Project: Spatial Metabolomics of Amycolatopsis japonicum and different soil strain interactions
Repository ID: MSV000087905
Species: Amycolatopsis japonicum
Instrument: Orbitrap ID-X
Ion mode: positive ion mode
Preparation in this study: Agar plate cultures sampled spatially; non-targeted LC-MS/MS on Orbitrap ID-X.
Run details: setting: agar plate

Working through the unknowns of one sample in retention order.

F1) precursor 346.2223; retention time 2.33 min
102.091: 1.000 C5H12NO+
72.081: 0.836 C4H10N+
183.113: 0.353
201.123: 0.314
118.086: 0.292 C5H12NO2+
123.117: 0.198 C9H15+
84.044: 0.155 C4H6NO+
102.055: 0.088 C4H8NO2+
84.081: 0.080 C5H10N+
81.070: 0.070 C6H9+
138.092: 0.055 C8H12NO+
346.223: 0.051 C17H32NO6+ precursor
247.129: 0.049
145.050: 0.046 C6H9O4+
85.028: 0.045 C4H5O2+
264.087: 0.043
128.106: 0.043 C7H14NO+
62.060: 0.040 C2H8NO+
Identity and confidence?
Ion C17H32NO6+, likely [M+H]+ of C17H31NO6; structure open. This scan alone may not settle the call. Confidence 0.89.
Possible structures for C17H31NO6 [M+H]+ (probability): CC1(C)CC(OC(=O)CCC(=O)OCCO)CC(C)(C)N1CCO (in silico): 13%; CC1(C)CC(OCCOC(=O)CCC(=O)O)CC(C)(C)N1CCO (in silico): 4%; other: 83%

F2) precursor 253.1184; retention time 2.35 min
95.060: 1.000 C5H7N2+
115.050: 0.219 C4H7N2O2+
83.060: 0.198 C4H7N2+
120.081: 0.190 C8H10N+
60.044: 0.146 C2H6NO+
69.044: 0.138 C3H5N2+
71.060: 0.103 C3H7N2+
124.087: 0.093
209.103: 0.063
68.049: 0.058 C4H6N+
166.086: 0.045 C9H12NO2+ loss of C3H5NO2
163.098: 0.042
Which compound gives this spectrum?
Tentatively Ser-phe, NC(CO)C(=O)NC(Cc1ccccc1)C(=O)O or a related isomer (C12H16N2O4, [M+H]+). Class: Carboxylic acids and derivatives. Confidence 0.66.
Possible structures for C12H16N2O4 [M+H]+ (probability): Ser-phe, NC(CO)C(=O)NC(Cc1ccccc1)C(=O)O: 66%; other: 34%

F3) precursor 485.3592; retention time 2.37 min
102.091: 1.000 C5H12NO+
485.360: 0.245 C26H49N2O6+ precursor
302.198: 0.128
224.092: 0.091 C11H14NO4+
206.081: 0.088 C11H12NO3+
70.065: 0.060 C4H8N+
184.169: 0.059 C11H22NO+ (piece *C1CC(C)(C)N(CCO)C(C)(C)C1)
312.109: 0.057
123.117: 0.054 C9H15+
128.107: 0.051 C7H14NO+
160.061: 0.048 C6H10NO4+
84.081: 0.044 C5H10N+ tetrahydropyridinium (piperidine type)
What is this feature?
[M+H]+ of C26H48N2O6, probably CC1(C)CC(OC(=O)CCC(=O)OC2CC(C)(C)N(CCO)C(C)(C)C2)CC(C)(C)N1CCO. Class: Piperidines. Confidence 0.70.
Possible structures for C26H48N2O6 [M+H]+ (probability): CC1(C)CC(OC(=O)CCC(=O)OC2CC(C)(C)N(CCO)C(C)(C)C2)CC(C)(C)N1CCO: 70%; CCON1C(C)(C)CC(OC(=O)CCC(=O)OC2CC(C)(C)N(OCC)C(C)(C)C2)CC1(C)C: 4%; other: 26%

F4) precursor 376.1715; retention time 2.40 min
86.097: 1.000 C5H12N+
132.103: 0.525
84.045: 0.349 C4H6NO+
181.062: 0.338 C11H7N3+•
199.073: 0.168 C11H9N3O+•
102.056: 0.141 C4H8NO2+
227.068: 0.116 C12H9N3O2+•
88.040: 0.113 C3H6NO2+
217.083: 0.074
155.083: 0.068
247.132: 0.065
212.092: 0.050 C10H14NO4+
70.065: 0.049 C4H8N+
201.124: 0.048 C9H17N2O3+
What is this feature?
Tentatively Glu-Asp-Ile, CCC(C)C(NC(=O)C(CC(=O)O)NC(=O)C(N)CCC(=O)O)C(=O)O or a related isomer (C15H25N3O8, [M+H]+). Class: Polypeptides. Confidence 0.52.
Possible structures for C15H25N3O8 [M+H]+ (probability): Glu-Asp-Ile, CCC(C)C(NC(=O)C(CC(=O)O)NC(=O)C(N)CCC(=O)O)C(=O)O: 28%; Glu-Asp-Leu, CC(C)CC(NC(=O)C(CC(=O)O)NC(=O)C(N)CCC(=O)O)C(=O)O: 5%; other: 67%

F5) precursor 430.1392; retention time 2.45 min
136.062: 1.000 C5H6N5+
137.065: 0.336
163.042: 0.193 C6H11O3S+
145.032: 0.188 C6H9O2S+
97.028: 0.186 C5H5O2+
164.046: 0.110 C7H6N3O2+
146.035: 0.095 C7H4N3O+
75.026: 0.090 C3H7S+
98.032: 0.069
299.100: 0.056
Which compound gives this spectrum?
Ion C16H24N5O7S+, likely [M+H]+ of C16H23N5O7S; structure open. Class: 5'-deoxyribonucleosides. Confidence 0.86.
Possible structures for C16H23N5O7S [M+H]+ (probability): CSCC1OC(n2cnc3c(NC4OC(CO)C(O)C4O)ncnc32)C(O)C1O (in silico): 20%; other: 80%

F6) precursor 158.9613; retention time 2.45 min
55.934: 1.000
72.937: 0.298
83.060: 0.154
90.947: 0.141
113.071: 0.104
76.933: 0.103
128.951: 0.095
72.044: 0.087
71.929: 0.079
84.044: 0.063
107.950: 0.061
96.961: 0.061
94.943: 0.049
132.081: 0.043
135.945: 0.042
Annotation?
Likely inorganic or metal-containing ion. Confidence 0.80.

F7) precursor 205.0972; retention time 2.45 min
146.060: 1.000 C9H8NO+ loss of C2H5NO
118.065: 0.621 C8H8N+ loss of C3H5NO2
188.071: 0.266 C11H10NO2+ loss of NH3
144.081: 0.258 C10H10N+ loss of CH3NO2
132.081: 0.175 C9H10N+ loss of C2H3NO2
120.081: 0.101 C8H10N+ loss of C3H3NO2
143.073: 0.082
94.029: 0.077 C5H4NO+
55.934: 0.053
130.065: 0.051 C9H8N+ loss of C2H5NO2
117.070: 0.051 C9H9+ loss of C2H4N2O2
91.054: 0.051 C7H7+
159.091: 0.048 C10H11N2+ loss of CH2O2
115.054: 0.044 C9H7+ loss of C2H6N2O2
142.065: 0.042 C10H8N+ loss of CH5NO2
What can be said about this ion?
Ion C11H13N2O2+, likely [M+H]+ of C11H12N2O2; structure open. Class: Indoles and derivatives. Confidence 0.96.
Possible structures for C11H12N2O2 [M+H]+ (probability): Tryptophan, NC(Cc1c[nH]c2ccccc12)C(=O)O: 30%; other: 70%

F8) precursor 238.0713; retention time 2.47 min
114.055: 1.000 C5H8NO2+
84.044: 0.865 C4H6NO+
68.050: 0.369 C4H6N+
142.050: 0.342 C6H8NO3+ loss of C5H4O2
132.081: 0.322 C9H10N+
192.102: 0.157
96.045: 0.135 C5H6NO+
164.071: 0.130 C9H10NO2+ loss of C2H2O3
81.034: 0.119 C5H5O+
107.049: 0.106 C7H7O+
105.070: 0.083 C8H9+
What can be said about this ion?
[M+H]+ of C11H11NO5; best candidate, uncertain: O=C(CN1C(=O)CCC1C(=O)O)c1ccco1. Class: Carboxylic acids and derivatives. Confidence 0.53.
Possible structures for C11H11NO5 [M+H]+ (probability): O=C(CN1C(=O)CCC1C(=O)O)c1ccco1: 53%; other: 47%

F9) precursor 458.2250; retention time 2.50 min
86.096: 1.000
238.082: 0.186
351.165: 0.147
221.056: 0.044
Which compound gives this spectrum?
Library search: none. No confident formula. By mass alone: 86.096 C5H12N+. Possible markers: 86.096 (leucine or isoleucine immonium).

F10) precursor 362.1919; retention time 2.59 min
203.103: 1.000 C8H15N2O4+
74.060: 0.788 C3H8NO+
140.071: 0.759 C7H10NO2+
84.044: 0.354 C4H6NO+
231.098: 0.280 C9H15N2O5+
86.096: 0.258 C5H12N+
185.092: 0.234 C8H13N2O3+
168.066: 0.212 C8H10NO3+
102.055: 0.195 C4H8NO2+
101.071: 0.168 C4H9N2O+
197.129: 0.131 C10H17N2O2+
132.102: 0.131 C6H14NO2+
243.134: 0.117 C11H19N2O4+
141.065: 0.105 C6H9N2O2+
112.075: 0.101 C6H10NO+
284.162: 0.089
72.080: 0.088 C4H10N+
158.081: 0.067 C7H12NO3+
118.086: 0.063 C5H12NO2+
159.076: 0.060 C6H11N2O3+
170.045: 0.055 C7H8NO4+
139.087: 0.051 C7H11N2O+
219.135: 0.049
85.028: 0.048 C4H5O2+
124.076: 0.047 C7H10NO+
326.170: 0.040 C15H24N3O5+ loss of 2 H2O
Which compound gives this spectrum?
Tentatively Thr-Glu-Ile, CCC(C)C(NC(=O)C(CCC(=O)O)NC(=O)C(N)C(C)O)C(=O)O or a related isomer (C15H27N3O7, [M+H]+). Class: Polypeptides. Confidence 0.51.
Possible structures for C15H27N3O7 [M+H]+ (probability): Thr-Glu-Leu, CC(C)CC(NC(=O)C(CCC(=O)O)NC(=O)C(N)C(C)O)C(=O)O: 25%; Thr-Glu-Ile, CCC(C)C(NC(=O)C(CCC(=O)O)NC(=O)C(N)C(C)O)C(=O)O: 9%; other: 66%

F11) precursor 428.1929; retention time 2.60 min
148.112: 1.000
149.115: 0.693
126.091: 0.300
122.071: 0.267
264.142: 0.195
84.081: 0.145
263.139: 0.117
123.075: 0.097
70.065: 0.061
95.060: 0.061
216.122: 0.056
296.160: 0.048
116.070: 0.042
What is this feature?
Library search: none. Tentative formulas, best first: C21H26N5O5+ 0.49. By mass alone: 148.112 C10H14N+, 126.091 C7H12NO+, 122.071 C6H8N3+, 95.060 C5H7N2+, 84.081 C5H10N+, 70.065 C4H8N+.

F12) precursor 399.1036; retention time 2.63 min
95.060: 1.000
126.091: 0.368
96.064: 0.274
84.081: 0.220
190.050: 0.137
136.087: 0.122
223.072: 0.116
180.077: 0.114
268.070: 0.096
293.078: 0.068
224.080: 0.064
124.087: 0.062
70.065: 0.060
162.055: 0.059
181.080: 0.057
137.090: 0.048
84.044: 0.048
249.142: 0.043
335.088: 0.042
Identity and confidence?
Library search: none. No confident formula. Precursor loses C6H8O6 to 223.072. By mass alone: 136.087 C7H10N3+, 126.091 C7H12NO+, 124.087 C6H10N3+, 95.060 C5H7N2+, 84.081 C5H10N+, 70.065 C4H8N+. Possible markers: 84.081 (lysine or pipecolate immonium).

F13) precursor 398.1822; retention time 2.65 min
95.060: 1.000 C5H7N2+
180.077: 0.169 C8H10N3O2+
136.087: 0.156 C7H10N3+
124.087: 0.110 C6H10N3+
248.140: 0.049 C13H18N3O2+
304.130: 0.045
What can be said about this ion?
Ion C20H24N5O4+, likely [M+H]+ of C20H23N5O4; structure open. Confidence 0.89.

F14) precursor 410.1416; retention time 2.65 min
150.058: 1.000 C5H12NO2S+
104.053: 0.814 C4H10NS+
279.102: 0.649 C10H19N2O5S+
133.032: 0.425 C5H9O2S+
216.069: 0.120 C9H14NO3S+
84.044: 0.096 C4H6NO+
168.066: 0.088 C8H10NO3+
130.050: 0.086 C5H8NO3+
261.090: 0.082 C10H17N2O4S+
262.075: 0.076 C10H16NO5S+
122.060: 0.070 C7H8NO+
410.144: 0.055 C15H28N3O6S2+ precursor
244.064: 0.046 C10H14NO4S+
170.064: 0.042 C8H12NOS+
102.055: 0.040 C4H8NO2+
233.096: 0.040 C9H17N2O3S+
Annotation?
Tentatively Glu-Met-Met, CSCCC(NC(=O)C(CCSC)NC(=O)C(N)CCC(=O)O)C(=O)O or a related isomer (C15H27N3O6S2, [M+H]+). Class: Carboxylic acids and derivatives. Confidence 0.51.

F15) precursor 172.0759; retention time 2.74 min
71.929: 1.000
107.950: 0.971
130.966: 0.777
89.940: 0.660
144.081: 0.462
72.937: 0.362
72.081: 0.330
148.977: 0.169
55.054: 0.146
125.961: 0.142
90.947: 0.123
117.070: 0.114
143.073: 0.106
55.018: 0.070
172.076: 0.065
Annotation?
Ion formula C11H10NO+; adduct and structure open. This scan alone may not settle the call. Much of the strong signal is not assigned to this ion.

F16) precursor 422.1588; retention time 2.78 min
150.058: 1.000 C5H12NO2S+
133.032: 0.532 C5H9O2S+
279.102: 0.379 C13H17N3O2S+•
104.053: 0.336 C4H10NS+
216.069: 0.335 C9H14NO3S+
74.060: 0.300 C3H8NO+
168.066: 0.217 C8H10NO3+
84.044: 0.159 C4H6NO+
130.050: 0.143 C5H8NO3+
122.060: 0.127 C7H8NO+
102.055: 0.086 C4H8NO2+
126.055: 0.083 C6H8NO2+
70.065: 0.065 C4H8N+
213.088: 0.061
170.063: 0.059 C8H12NOS+
262.075: 0.059
116.070: 0.047 C5H10NO2+
144.066: 0.046 C6H10NO3+
72.081: 0.042 C4H10N+
120.080: 0.041 C8H10N+
255.098: 0.041
What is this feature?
Ion C16H28N3O8S+, likely [M+H]+ of C16H27N3O8S; structure open. Class: Carboxylic acids and derivatives. Confidence 0.86.

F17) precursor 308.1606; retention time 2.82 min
161.107: 1.000 C10H13N2+
179.118: 0.746 C10H15N2O+
135.091: 0.167 C8H11N2+
70.065: 0.127 C4H8N+
163.086: 0.093 C9H11N2O+
84.044: 0.080 C4H6NO+
308.161: 0.079 C15H22N3O4+ precursor
177.173: 0.064
290.156: 0.061
114.092: 0.061 C6H12NO+
150.877: 0.055
Which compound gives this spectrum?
Best ion formula, uncertain: C15H22N3O4+. Confidence 0.56.

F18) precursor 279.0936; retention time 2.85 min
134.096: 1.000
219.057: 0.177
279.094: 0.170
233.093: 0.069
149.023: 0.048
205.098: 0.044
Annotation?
Best ion formula, uncertain: C18H16OP+. Much of the strong signal is not assigned to this ion.

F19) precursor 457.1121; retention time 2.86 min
243.088: 1.000
359.135: 0.724 C17H19N4O5+ (piece *CC(O)C(O)C(O)Cn1c2nc(=O)nc(O)c-2nc2cc(C)c(C)cc21)
439.104: 0.335
117.055: 0.266 C5H9O3+
81.033: 0.238 C5H5O+
70.065: 0.213 C4H8N+
99.044: 0.206 C5H7O2+
341.126: 0.146 C15H22N2O5P+
98.984: 0.133 H4O4P+
457.113: 0.116 C17H22N4O9P+ precursor
414.111: 0.080
396.098: 0.080
69.033: 0.077 C4H5O+
323.109: 0.073
218.092: 0.070 C11H12N3O2+
116.071: 0.068 C5H10NO2+
86.096: 0.067 C5H12N+
72.081: 0.067 C4H10N+
132.991: 0.051
Best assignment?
[M+H]+ of C17H21N4O9P, probably flavin mononucleotide, Cc1cc2nc3c(O)nc(=O)nc-3n(CC(O)C(O)C(O)COP(=O)(O)O)c2cc1C. Class: Pteridines and derivatives. Confidence 0.87.
Possible structures for C17H21N4O9P [M+H]+ (probability): flavin mononucleotide, Cc1cc2nc3c(O)nc(=O)nc-3n(CC(O)C(O)C(O)COP(=O)(O)O)c2cc1C: 87%; Cc1cc2nc3c(=O)[nH]c(=O)nc-3n(CC(O)C(OP(=O)(O)O)C(O)CO)c2cc1C: 3%; other: 10%
